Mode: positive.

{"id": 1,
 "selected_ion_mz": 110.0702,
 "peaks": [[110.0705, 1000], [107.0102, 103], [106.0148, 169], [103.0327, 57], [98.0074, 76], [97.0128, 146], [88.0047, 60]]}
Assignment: Best ion formula, uncertain: C5H8N3+. This scan alone may not settle the call. It comes off at 14.5 min.

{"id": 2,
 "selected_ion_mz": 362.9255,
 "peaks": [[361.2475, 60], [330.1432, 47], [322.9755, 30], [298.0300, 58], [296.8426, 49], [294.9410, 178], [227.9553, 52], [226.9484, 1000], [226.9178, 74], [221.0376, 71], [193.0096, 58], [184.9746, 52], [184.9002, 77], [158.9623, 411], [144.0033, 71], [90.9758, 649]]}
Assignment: Likely inorganic or metal-containing ion. It comes off at 14.5 min.

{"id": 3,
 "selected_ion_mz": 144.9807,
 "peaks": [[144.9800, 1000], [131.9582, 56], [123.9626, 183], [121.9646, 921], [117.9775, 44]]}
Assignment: Likely inorganic or metal-containing ion. It comes off at 14.5 min.

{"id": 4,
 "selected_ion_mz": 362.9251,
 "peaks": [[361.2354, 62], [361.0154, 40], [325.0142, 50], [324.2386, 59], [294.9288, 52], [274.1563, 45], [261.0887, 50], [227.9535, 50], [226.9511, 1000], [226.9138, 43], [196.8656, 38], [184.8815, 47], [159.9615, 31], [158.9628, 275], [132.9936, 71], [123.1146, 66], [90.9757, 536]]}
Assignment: Likely inorganic or metal-containing ion. It comes off at 14.5 min.

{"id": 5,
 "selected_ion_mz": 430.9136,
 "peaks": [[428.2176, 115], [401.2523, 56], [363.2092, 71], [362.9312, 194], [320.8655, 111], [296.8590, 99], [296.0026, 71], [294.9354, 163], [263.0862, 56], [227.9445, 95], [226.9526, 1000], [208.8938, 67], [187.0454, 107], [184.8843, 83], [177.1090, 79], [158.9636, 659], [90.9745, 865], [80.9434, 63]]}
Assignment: Likely inorganic or metal-containing ion. It comes off at 14.5 min.

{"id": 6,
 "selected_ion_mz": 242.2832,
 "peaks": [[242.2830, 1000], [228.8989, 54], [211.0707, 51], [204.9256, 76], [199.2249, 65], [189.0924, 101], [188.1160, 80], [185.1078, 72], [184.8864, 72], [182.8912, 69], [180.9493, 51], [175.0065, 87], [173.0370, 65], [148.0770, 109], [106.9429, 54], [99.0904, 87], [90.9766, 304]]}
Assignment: The ion is C16H36N+. This scan alone may not settle the call. It comes off at 14.5 min.

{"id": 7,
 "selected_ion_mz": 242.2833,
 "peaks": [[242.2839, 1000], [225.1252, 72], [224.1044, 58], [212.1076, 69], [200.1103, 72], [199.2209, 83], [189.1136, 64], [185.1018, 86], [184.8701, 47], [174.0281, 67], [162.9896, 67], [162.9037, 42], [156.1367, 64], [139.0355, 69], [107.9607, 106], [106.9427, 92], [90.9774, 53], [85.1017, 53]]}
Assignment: Best ion formula, uncertain: C16H36N+. This scan alone may not settle the call. It comes off at 14.5 min.

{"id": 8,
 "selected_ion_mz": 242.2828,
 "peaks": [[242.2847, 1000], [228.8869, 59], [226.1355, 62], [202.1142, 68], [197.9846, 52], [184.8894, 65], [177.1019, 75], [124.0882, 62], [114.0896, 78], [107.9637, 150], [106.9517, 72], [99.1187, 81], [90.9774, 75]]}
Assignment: The ion is C16H36N+. This scan alone may not settle the call. It comes off at 14.6 min.

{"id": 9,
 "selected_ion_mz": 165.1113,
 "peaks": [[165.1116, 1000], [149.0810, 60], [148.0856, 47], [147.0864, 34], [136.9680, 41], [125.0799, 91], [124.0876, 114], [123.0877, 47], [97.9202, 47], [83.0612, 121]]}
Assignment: Best ion formula, uncertain: C6H14N4Na+. This spectrum alone may not be enough to confirm it. It comes off at 14.6 min.
Assigned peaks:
- m/z 83.0612 C4H7N2+ (loss of C2H7N2Na)
- m/z 123.0877 C5H12N2Na+ (loss of CH2N2)
- m/z 124.0876 C6H10N3+ (loss of H4NNa)
- m/z 148.0856 C6H11N3Na+ (loss of NH3)
- m/z 165.1116 C6H14N4Na+ (precursor)

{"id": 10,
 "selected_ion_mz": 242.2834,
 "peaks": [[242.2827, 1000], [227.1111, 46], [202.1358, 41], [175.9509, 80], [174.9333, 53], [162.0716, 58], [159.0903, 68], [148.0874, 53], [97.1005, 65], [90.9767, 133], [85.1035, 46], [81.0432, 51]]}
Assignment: Best ion formula, uncertain: C16H36N+. It comes off at 14.6 min.

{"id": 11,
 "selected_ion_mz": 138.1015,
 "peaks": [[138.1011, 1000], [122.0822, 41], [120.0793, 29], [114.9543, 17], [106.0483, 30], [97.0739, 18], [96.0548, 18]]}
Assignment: Best ion formula, uncertain: C7H12N3+. This scan alone may not settle the call. It comes off at 14.6 min.

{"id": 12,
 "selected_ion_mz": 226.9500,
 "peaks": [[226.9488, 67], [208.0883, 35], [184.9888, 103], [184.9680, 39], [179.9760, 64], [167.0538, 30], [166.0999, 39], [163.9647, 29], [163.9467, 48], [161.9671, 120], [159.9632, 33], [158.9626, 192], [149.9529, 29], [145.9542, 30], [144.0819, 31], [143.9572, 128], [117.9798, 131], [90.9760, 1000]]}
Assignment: Likely inorganic or metal-containing ion. It comes off at 14.6 min.

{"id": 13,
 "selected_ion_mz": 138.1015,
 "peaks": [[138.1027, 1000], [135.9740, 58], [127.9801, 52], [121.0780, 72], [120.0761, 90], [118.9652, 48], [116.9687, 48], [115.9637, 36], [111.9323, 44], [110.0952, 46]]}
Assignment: The ion is C7H12N3+. This scan alone may not settle the call. It comes off at 14.6 min.

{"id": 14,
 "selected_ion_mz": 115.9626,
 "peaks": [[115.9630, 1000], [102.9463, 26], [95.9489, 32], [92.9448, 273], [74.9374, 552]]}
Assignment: Likely inorganic or metal-containing ion. It comes off at 14.6 min.

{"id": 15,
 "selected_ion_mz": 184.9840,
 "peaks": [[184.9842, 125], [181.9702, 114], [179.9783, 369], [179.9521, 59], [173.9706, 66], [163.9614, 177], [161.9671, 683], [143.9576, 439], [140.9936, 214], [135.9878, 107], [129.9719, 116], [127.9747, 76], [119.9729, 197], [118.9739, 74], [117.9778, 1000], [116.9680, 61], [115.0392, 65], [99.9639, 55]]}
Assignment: Likely inorganic or metal-containing ion. It comes off at 14.6 min.

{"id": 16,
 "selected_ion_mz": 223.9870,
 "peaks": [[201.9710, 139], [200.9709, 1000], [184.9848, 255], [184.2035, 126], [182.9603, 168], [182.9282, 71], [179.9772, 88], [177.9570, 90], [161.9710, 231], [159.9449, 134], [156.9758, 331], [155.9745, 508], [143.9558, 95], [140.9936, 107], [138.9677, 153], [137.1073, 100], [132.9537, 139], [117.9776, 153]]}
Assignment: Likely inorganic or metal-containing ion. It comes off at 14.6 min.

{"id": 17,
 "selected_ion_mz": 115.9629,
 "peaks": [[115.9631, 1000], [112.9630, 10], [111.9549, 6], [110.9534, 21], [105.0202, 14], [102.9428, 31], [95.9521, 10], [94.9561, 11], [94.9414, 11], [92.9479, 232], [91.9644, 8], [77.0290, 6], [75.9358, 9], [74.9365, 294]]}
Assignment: Likely inorganic or metal-containing ion. It comes off at 14.7 min.

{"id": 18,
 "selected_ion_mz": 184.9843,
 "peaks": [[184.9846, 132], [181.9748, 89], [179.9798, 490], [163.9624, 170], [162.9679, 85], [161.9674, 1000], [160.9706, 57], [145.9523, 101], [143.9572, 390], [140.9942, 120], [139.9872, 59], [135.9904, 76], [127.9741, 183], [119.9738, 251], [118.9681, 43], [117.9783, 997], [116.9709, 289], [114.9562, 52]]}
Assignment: Likely inorganic or metal-containing ion. It comes off at 14.7 min.

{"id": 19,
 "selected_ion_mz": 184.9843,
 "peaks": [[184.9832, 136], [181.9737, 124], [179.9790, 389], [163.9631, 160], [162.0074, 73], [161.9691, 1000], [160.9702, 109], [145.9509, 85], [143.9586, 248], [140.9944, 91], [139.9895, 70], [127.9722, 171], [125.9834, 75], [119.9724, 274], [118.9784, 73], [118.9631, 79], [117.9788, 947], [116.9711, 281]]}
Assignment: Likely inorganic or metal-containing ion. It comes off at 14.7 min.

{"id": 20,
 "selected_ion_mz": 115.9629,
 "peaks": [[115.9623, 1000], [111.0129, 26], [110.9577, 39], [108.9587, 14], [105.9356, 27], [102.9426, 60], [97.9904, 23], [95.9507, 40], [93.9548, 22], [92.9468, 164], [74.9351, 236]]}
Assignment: Likely inorganic or metal-containing ion. It comes off at 14.7 min.

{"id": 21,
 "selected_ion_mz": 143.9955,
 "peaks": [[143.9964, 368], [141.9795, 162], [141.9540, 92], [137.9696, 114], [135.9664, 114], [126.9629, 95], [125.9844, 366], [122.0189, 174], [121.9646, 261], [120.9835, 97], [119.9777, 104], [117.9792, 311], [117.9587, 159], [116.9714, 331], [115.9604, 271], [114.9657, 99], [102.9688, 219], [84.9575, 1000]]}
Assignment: Likely inorganic or metal-containing ion. It comes off at 14.7 min.

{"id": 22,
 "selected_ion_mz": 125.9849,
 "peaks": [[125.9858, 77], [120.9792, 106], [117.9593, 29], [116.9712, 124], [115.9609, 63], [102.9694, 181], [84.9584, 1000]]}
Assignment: Likely inorganic or metal-containing ion. It comes off at 14.7 min.

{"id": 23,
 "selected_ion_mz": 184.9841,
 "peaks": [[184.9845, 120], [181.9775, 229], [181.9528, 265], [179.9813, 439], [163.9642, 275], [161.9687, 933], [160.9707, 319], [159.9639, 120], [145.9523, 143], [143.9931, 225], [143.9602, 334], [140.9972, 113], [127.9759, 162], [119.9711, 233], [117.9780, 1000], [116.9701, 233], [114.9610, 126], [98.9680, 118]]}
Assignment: Likely inorganic or metal-containing ion. It comes off at 14.7 min.

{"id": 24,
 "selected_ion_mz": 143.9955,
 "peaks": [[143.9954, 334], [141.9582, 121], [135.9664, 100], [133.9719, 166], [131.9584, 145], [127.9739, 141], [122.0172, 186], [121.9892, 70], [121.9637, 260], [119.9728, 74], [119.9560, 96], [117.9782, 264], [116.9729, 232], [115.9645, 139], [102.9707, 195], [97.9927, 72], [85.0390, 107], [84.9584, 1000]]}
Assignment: Likely inorganic or metal-containing ion. It comes off at 14.7 min.

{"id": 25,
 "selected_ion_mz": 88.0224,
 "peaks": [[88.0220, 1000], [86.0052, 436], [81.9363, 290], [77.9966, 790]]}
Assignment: Best ion formula, uncertain: C3H6NS+. This scan alone may not settle the call. It comes off at 14.7 min.

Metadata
Source: Citrus sinensis
Mass spectrometer: maXis 4G
Preparation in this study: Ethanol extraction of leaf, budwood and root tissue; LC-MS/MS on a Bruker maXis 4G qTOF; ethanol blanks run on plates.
Sample metadata: material: Leaf; strain: Valencia scion; setting: orchard grove; extract: ethanol; disease rating: 5; genotype: rootstock Swingle
Project: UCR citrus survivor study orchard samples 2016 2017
